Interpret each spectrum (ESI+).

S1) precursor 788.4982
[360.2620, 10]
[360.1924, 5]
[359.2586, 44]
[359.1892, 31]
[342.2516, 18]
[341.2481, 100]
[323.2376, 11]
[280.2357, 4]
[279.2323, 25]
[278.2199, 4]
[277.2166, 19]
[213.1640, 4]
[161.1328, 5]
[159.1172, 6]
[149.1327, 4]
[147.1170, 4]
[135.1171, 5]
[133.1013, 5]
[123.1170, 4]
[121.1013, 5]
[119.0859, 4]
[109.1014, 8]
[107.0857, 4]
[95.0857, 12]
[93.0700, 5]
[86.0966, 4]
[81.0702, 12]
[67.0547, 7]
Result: Fragments with one fitting formula: 159.1172 C12H15+, 135.1171 C10H15+, 109.1014 C8H13+, 95.0857 C7H11+, 93.0700 C7H9+, 81.0702 C6H9+, 67.0547 C5H7+. Formula: undetermined. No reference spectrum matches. Retention time: 229 s.

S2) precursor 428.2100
[341.1694, 15]
[304.1183, 18]
[277.2168, 24] C18H29O2+
[246.0763, 10]
[193.1225, 12] C12H17O2+
[173.1175, 19] C9H17O3+
[166.0950, 9]
[165.0913, 100] C10H13O2+
[161.1328, 9] C12H17+
[159.1172, 9] C12H15+
[155.1070, 15] C9H15O2+
[135.1172, 11] C10H15+
[133.1014, 11] C10H13+
[126.0222, 13] C2H8NO3S+
[125.0962, 11] C8H13O+
[123.1170, 12] C9H15+
[121.1014, 13]
[119.0858, 11] C9H11+
[116.0708, 11] C5H10NO2+
[109.1014, 15] C8H13+
[107.0857, 12] C8H11+
[105.0701, 9] C8H9+
[95.0856, 15] C7H11+
[93.0700, 15] C7H9+
[85.0286, 21] C4H5O2+
[81.0702, 24] C6H9+
[70.0655, 10] C4H8N+
[67.0547, 13] C5H7+
Result: Likely formula C21H33NO6S ([M+H]+, ion C21H34NO6S+). This scan alone may not settle the call. Retention time: 212 s.
Candidates for C21H33NO6S [M+H]+, with the chance of each: Cc1c(C)c2c(c(C)c1O)CCC(C)(CCCC(C)C(=O)NCCS(=O)(=O)O)O2 (in silico): 18%; something else: 82%

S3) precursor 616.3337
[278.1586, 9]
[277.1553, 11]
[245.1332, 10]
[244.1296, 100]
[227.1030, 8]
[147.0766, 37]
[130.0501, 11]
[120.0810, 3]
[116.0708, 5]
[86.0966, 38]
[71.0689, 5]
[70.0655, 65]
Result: Fragments with one fitting formula: 147.0766 C5H11N2O3+, 130.0501 C5H8NO3+, 116.0708 C5H10NO2+, 86.0966 C5H12N+, 70.0655 C4H8N+. Formula: undetermined. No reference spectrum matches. Retention time: 233 s.

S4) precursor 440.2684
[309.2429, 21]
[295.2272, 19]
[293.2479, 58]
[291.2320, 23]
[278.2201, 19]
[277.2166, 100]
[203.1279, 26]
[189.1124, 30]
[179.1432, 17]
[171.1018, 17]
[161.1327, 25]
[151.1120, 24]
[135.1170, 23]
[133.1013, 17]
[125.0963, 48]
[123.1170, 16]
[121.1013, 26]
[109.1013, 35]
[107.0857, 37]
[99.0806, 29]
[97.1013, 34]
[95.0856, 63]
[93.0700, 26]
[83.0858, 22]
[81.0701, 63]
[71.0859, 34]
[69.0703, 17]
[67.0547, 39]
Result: Ranked ion formulas (unconfirmed): C20H42NO7S+, score 0.84. If C20H42NO7S+: assigned ions: 309.2429 C19H33O3+, 295.2272 C18H31O3+, 293.2479 C19H33O2+, 291.2320 C19H31O2+, 277.2166 C18H29O2+, 203.1279 C10H19O4+, 189.1124 C9H17O4+, 179.1432 C12H19O+, 171.1018 C9H15O3+, 161.1327 C12H17+, 151.1120 C10H15O+, 135.1170 C10H15+, 133.1013 C10H13+, 125.0963 C8H13O+, 123.1170 C9H15+, 109.1013 C8H13+, 107.0857 C8H11+, 99.0806 C6H11O+, 97.1013 C7H13+, 95.0856 C7H11+, 93.0700 C7H9+, 83.0858 C6H11+, 81.0701 C6H9+, 71.0859 C5H11+, 69.0703 C5H9+, 67.0547 C5H7+. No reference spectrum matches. Retention time: 228 s.

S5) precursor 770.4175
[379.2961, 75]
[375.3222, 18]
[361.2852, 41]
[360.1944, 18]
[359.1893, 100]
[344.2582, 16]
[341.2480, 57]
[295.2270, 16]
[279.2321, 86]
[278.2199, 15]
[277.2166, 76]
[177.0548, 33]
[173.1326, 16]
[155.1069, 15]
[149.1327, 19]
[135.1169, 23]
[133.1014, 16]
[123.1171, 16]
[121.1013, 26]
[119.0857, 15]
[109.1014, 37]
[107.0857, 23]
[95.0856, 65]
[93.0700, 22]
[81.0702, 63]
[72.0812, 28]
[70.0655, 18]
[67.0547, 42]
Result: Fragments with one fitting formula: 173.1326 C13H17+, 155.1069 C9H15O2+, 149.1327 C11H17+, 135.1169 C10H15+, 133.1014 C10H13+, 123.1171 C9H15+, 119.0857 C9H11+, 109.1014 C8H13+, 107.0857 C8H11+, 95.0856 C7H11+, 93.0700 C7H9+, 81.0702 C6H9+, 72.0812 C4H10N+, 70.0655 C4H8N+, 67.0547 C5H7+. Formula: undetermined. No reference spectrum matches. Retention time: 229 s.

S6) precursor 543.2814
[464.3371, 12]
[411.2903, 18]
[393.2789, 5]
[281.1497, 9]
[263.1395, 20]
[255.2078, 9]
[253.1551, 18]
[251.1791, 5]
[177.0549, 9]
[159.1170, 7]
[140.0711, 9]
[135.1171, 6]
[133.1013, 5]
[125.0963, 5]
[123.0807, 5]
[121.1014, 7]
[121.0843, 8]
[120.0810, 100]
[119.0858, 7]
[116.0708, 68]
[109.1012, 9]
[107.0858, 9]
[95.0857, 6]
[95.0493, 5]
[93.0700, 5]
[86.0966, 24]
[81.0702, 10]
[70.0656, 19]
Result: Fragments with one fitting formula: 159.1170 C12H15+, 140.0711 C7H10NO2+, 135.1171 C10H15+, 133.1013 C10H13+, 120.0810 C8H10N+, 119.0858 C9H11+, 116.0708 C5H10NO2+, 109.1012 C8H13+, 107.0858 C8H11+, 95.0857 C7H11+, 95.0493 C6H7O+, 93.0700 C7H9+, 86.0966 C5H12N+, 81.0702 C6H9+, 70.0656 C4H8N+. Formula: undetermined. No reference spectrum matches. Retention time: 227 s.

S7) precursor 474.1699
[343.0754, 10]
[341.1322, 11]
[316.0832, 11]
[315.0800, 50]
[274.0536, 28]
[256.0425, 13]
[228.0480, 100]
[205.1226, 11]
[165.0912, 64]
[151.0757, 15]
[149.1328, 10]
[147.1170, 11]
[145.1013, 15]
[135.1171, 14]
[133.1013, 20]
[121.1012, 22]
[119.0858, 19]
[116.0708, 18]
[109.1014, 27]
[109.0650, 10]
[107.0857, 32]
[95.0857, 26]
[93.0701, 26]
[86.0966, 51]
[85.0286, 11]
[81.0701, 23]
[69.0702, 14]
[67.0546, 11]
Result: Ranked ion formulas (unconfirmed): C23H28N3O6S+, score 0.55. The first would be C23H27N3O6S as [M+H]+. If C23H28N3O6S+: peaks explained: 343.0754 C17H15N2O4S+, 341.1322 C19H21N2O2S+, 315.0800 C16H15N2O3S+, 274.0536 C14H12NO3S+, 256.0425 C14H10NO2S+, 228.0480 C13H10NOS+, 205.1226 C13H17O2+, 165.0912 C10H13O2+, 151.0757 C9H11O2+, 149.1328 C11H17+, 147.1170 C11H15+, 145.1013 C11H13+, 135.1171 C10H15+, 133.1013 C10H13+, 119.0858 C9H11+, 116.0708 C5H10NO2+, 109.1014 C8H13+, 109.0650 C7H9O+, 107.0857 C8H11+, 95.0857 C7H11+, 93.0701 C7H9+, 86.0966 C5H12N+, 85.0286 C4H5O2+, 81.0701 C6H9+, 69.0702 C5H9+, 67.0546 C5H7+. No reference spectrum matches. Retention time: 244 s.

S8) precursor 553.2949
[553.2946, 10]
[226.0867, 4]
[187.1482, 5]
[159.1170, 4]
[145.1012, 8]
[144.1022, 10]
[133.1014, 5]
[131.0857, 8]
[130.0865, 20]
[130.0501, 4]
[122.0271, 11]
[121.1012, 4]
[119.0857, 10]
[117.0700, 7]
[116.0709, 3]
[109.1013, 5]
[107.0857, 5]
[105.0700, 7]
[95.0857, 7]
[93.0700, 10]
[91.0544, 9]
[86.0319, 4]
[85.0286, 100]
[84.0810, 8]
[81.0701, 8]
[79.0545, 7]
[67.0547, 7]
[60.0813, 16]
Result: Ranked ion formulas (unconfirmed): C28H45N2O7S+, score 0.67. If C28H45N2O7S+: fragments: 187.1482 C14H19+, 145.1012 C11H13+, 144.1022 C7H14NO2+, 133.1014 C10H13+, 131.0857 C10H11+, 130.0865 C6H12NO2+, 130.0501 C5H8NO3+, 122.0271 C3H8NO2S+, 119.0857 C9H11+, 117.0700 C9H9+, 109.1013 C8H13+, 107.0857 C8H11+, 105.0700 C8H9+, 95.0857 C7H11+, 93.0700 C7H9+, 91.0544 C7H7+, 85.0286 C4H5O2+, 84.0810 C5H10N+, 81.0701 C6H9+, 79.0545 C6H7+, 67.0547 C5H7+, 60.0813 C3H10N+. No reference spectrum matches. Retention time: 234 s.

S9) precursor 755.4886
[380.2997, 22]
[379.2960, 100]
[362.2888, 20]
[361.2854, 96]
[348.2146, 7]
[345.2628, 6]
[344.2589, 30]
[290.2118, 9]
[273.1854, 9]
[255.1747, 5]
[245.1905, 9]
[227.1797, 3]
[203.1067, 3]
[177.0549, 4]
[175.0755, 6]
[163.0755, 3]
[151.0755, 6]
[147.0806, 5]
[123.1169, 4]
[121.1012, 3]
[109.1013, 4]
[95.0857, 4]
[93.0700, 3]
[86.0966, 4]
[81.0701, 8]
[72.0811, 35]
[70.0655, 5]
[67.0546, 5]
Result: Fragments with one fitting formula: 151.0755 C9H11O2+, 81.0701 C6H9+, 72.0811 C4H10N+, 67.0546 C5H7+. Formula: undetermined. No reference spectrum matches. Retention time: 228 s.

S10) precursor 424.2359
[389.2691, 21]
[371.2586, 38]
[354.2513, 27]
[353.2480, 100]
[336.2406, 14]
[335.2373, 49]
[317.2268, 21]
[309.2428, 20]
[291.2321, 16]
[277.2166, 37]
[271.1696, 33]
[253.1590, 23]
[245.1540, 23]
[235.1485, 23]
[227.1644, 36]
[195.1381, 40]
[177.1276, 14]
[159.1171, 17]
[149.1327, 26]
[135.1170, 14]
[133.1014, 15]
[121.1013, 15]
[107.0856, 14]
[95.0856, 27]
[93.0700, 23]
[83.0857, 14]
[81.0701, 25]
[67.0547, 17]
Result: Fragments with one fitting formula: 159.1171 C12H15+, 149.1327 C11H17+, 135.1170 C10H15+, 133.1014 C10H13+, 107.0856 C8H11+, 95.0856 C7H11+, 93.0700 C7H9+, 83.0857 C6H11+, 81.0701 C6H9+, 67.0547 C5H7+. Formula: undetermined. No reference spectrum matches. Retention time: 231 s.

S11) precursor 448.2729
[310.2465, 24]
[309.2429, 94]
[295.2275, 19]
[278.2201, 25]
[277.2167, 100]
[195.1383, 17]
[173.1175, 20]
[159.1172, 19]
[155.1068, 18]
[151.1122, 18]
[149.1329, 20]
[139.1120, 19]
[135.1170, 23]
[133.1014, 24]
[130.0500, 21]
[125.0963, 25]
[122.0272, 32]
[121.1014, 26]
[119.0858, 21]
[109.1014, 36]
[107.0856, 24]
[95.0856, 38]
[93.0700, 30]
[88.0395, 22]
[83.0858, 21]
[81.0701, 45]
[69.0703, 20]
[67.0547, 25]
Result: Ranked ion formulas (unconfirmed): C22H42NO6S+, score 0.81. The first would be C22H41NO6S as [M+H]+. If C22H42NO6S+: fragments: 309.2429 C19H33O3+, 295.2275 C18H31O3+, 277.2167 C18H29O2+, 195.1383 C12H19O2+, 173.1175 C9H17O3+, 159.1172 C12H15+, 155.1068 C9H15O2+, 151.1122 C10H15O+, 149.1329 C11H17+, 139.1120 C9H15O+, 135.1170 C10H15+, 133.1014 C10H13+, 130.0500 C5H8NO3+, 125.0963 C8H13O+, 122.0272 C3H8NO2S+, 119.0858 C9H11+, 109.1014 C8H13+, 107.0856 C8H11+, 95.0856 C7H11+, 93.0700 C7H9+, 88.0395 C3H6NO2+, 83.0858 C6H11+, 81.0701 C6H9+, 69.0703 C5H9+, 67.0547 C5H7+. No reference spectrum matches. Retention time: 242 s.

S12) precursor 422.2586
[277.2166, 97] C18H29O2+
[269.1752, 26] C15H25O4+
[195.1381, 69] C12H19O2+
[189.1123, 56] C9H17O4+
[179.1432, 33] C12H19O+
[177.1276, 49] C12H17O+
[173.1174, 68] C9H17O3+
[161.1327, 37] C12H17+
[159.1171, 52] C12H15+
[155.1068, 50] C9H15O2+
[151.1120, 40] C10H15O+
[149.1327, 39] C11H17+
[135.1170, 42] C10H15+
[133.1014, 35] C10H13+
[126.0221, 73] C2H8NO3S+
[125.0963, 60] C8H13O+
[123.1170, 39] C9H15+
[121.1013, 26]
[109.1013, 44] C8H13+
[107.0856, 41] C8H11+
[99.0805, 42] C6H11O+
[97.1013, 49] C7H13+
[95.0856, 49] C7H11+
[93.0700, 48] C7H9+
[83.0857, 33] C6H11+
[81.0701, 100] C6H9+
[71.0859, 47] C5H11+
[67.0547, 64] C5H7+
Result: A weak lead: FA 18:1;O2 amide of taurine, C20H39NO6S, [M+H]+. Retention time: 216 s.

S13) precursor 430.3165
[430.3169, 40] C23H44NO6+ (precursor)
[349.2354, 62]
[328.1195, 18]
[327.1165, 57]
[309.2426, 16] C19H33O3+
[277.2163, 15]
[274.0537, 28]
[256.0430, 15]
[229.0517, 15]
[228.0480, 100]
[149.1327, 18] C11H17+
[147.1171, 12] C11H15+
[135.1170, 21] C10H15+
[123.1170, 16] C9H15+
[121.1013, 38]
[119.0856, 16] C9H11+
[109.1013, 34] C8H13+
[107.0856, 19] C8H11+
[97.1013, 13] C7H13+
[95.0856, 50] C7H11+
[93.0701, 22] C7H9+
[85.0286, 34] C4H5O2+
[81.0701, 52] C6H9+
[79.0545, 17] C6H7+
[72.0811, 45] C4H10N+
[69.0703, 17] C5H9+
[67.0546, 25] C5H7+
[60.0813, 16] C3H10N+
Result: Likely formula C23H43NO6 ([M+H]+, ion C23H44NO6+). This scan alone may not settle the call. Retention time: 240 s.

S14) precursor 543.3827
[444.2936, 27] C27H42NO2S+
[398.3056, 16] C26H40NO2+
[380.2950, 43] C26H38NO+
[337.2530, 38] C16H37N2O3S+
[319.2431, 16]
[315.1709, 16]
[231.0657, 18] C13H11O4+
[213.1238, 16] C10H17N2O3+
[167.0705, 34] C9H11O3+
[144.0810, 74] C10H10N+
[131.0705, 19] C6H11O3+
[126.0221, 17] C2H8NO3S+
[121.1014, 18]
[121.0843, 15]
[120.0810, 46] C8H10N+
[117.0548, 44] C5H9O3+
[116.0708, 54] C5H10NO2+
[109.1012, 21] C8H13+
[108.0479, 100] C3H10NOS+
[107.0856, 21] C8H11+
[98.0601, 20] C5H8NO+
[95.0855, 22] C7H11+
[93.0700, 18] C7H9+
[86.0966, 69] C5H12N+
[81.0701, 22] C6H9+
[70.0655, 37] C4H8N+
[67.0547, 16] C5H7+
[59.0497, 22] C3H7O+
Result: Best ion formula, uncertain: C29H55N2O5S+. The call may need more than this one scan. Retention time: 218 s.

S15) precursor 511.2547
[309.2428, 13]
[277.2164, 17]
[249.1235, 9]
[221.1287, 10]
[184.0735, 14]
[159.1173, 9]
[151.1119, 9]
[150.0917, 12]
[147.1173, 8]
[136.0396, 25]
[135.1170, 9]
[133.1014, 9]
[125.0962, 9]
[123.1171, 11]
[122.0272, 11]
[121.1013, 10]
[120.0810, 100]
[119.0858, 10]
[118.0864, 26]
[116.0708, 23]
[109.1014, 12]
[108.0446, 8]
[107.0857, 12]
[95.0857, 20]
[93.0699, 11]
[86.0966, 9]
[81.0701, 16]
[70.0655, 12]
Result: Fragments with one fitting formula: 159.1173 C12H15+, 151.1119 C10H15O+, 150.0917 C9H12NO+, 147.1173 C11H15+, 135.1170 C10H15+, 133.1014 C10H13+, 125.0962 C8H13O+, 123.1171 C9H15+, 120.0810 C8H10N+, 119.0858 C9H11+, 118.0864 C5H12NO2+, 116.0708 C5H10NO2+, 109.1014 C8H13+, 108.0446 C6H6NO+, 107.0857 C8H11+, 95.0857 C7H11+, 93.0699 C7H9+, 86.0966 C5H12N+, 81.0701 C6H9+, 70.0655 C4H8N+. Formula: undetermined. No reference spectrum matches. Retention time: 224 s.

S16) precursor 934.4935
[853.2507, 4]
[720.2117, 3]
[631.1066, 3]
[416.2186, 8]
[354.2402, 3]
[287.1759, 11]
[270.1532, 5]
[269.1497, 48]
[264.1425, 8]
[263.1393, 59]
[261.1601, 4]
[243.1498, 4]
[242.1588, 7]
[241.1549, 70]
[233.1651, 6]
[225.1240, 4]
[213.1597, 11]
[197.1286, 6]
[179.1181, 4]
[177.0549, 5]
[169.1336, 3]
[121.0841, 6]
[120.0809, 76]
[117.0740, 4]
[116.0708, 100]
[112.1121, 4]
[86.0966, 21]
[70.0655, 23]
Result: Fragments with one fitting formula: 120.0809 C8H10N+, 116.0708 C5H10NO2+, 86.0966 C5H12N+, 70.0655 C4H8N+. Formula: undetermined. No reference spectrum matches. Retention time: 242 s.

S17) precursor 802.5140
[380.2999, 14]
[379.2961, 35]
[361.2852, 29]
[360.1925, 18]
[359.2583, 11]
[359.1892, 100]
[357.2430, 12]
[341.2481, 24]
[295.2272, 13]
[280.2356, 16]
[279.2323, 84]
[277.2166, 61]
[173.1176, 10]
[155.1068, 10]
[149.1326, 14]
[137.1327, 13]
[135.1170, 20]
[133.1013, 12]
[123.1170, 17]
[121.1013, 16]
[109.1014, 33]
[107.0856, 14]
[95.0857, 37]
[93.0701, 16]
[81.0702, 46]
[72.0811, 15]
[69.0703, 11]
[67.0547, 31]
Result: Fragments with one fitting formula: 173.1176 C9H17O3+, 155.1068 C9H15O2+, 149.1326 C11H17+, 137.1327 C10H17+, 135.1170 C10H15+, 133.1013 C10H13+, 123.1170 C9H15+, 109.1014 C8H13+, 107.0856 C8H11+, 95.0857 C7H11+, 93.0701 C7H9+, 81.0702 C6H9+, 72.0811 C4H10N+, 69.0703 C5H9+, 67.0547 C5H7+. Formula: undetermined. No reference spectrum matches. Retention time: 228 s.

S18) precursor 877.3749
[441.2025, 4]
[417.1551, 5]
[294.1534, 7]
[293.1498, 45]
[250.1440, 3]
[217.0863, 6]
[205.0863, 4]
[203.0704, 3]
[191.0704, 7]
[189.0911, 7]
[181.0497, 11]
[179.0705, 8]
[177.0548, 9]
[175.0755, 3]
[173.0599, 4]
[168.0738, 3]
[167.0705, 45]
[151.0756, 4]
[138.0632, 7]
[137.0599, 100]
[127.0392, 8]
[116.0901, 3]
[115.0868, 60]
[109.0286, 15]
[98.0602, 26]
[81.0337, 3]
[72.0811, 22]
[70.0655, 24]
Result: Fragments with one fitting formula: 167.0705 C9H11O3+, 137.0599 C8H9O2+, 127.0392 C6H7O3+, 115.0868 C5H11N2O+, 109.0286 C6H5O2+, 98.0602 C5H8NO+, 72.0811 C4H10N+, 70.0655 C4H8N+. Formula: undetermined. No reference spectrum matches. Retention time: 217 s.

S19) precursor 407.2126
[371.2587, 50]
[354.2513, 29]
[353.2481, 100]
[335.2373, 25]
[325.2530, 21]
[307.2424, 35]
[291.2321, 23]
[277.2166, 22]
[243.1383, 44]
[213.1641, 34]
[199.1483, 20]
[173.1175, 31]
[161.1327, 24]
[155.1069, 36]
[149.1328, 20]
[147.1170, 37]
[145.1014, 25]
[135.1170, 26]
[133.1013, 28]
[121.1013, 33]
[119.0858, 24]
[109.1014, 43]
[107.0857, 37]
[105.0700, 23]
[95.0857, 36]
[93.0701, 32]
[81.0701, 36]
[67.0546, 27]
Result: Fragments with one fitting formula: 173.1175 C9H17O3+, 161.1327 C12H17+, 155.1069 C9H15O2+, 149.1328 C11H17+, 147.1170 C11H15+, 145.1014 C11H13+, 135.1170 C10H15+, 133.1013 C10H13+, 119.0858 C9H11+, 109.1014 C8H13+, 107.0857 C8H11+, 105.0700 C8H9+, 95.0857 C7H11+, 93.0701 C7H9+, 81.0701 C6H9+, 67.0546 C5H7+. Formula: undetermined. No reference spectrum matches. Retention time: 231 s.

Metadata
Source: Mus musculus
Acquired on: Q Exactive
Material: feces
Method: C18 positive mode DDA Q Exactive
Data set: Maternal Infant Mouse Antibiotics
